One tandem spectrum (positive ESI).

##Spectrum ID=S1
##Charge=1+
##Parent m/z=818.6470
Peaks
m/z 183.9971 intensité 100
m/z 633.6431 intensité 79
m/z 818.6507 intensité 38 "precursor"
m/z 184.9862 intensité 26
m/z 185.9631 intensité 10
m/z 759.5649 intensité 10
m/z 800.7496 intensité 8
m/z 775.5502 intensité 6
m/z 695.6043 intensité 5
m/z 506.3445 intensité 4 "C27H49NNaO6+"
ID: Best ion formula, uncertain: C47H89NNaO8+. Another ion of the same compound would help confirm this. Confidence 0.52. Observed at 3689 s.

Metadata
Sample origin: Homo sapiens
Acquired on: LTQ Orbitrap Velos
Treatment: mock infection
Material: Calu-3 2B4 cells
Method: lipidomics, positive mode
Time: 0 hours
Data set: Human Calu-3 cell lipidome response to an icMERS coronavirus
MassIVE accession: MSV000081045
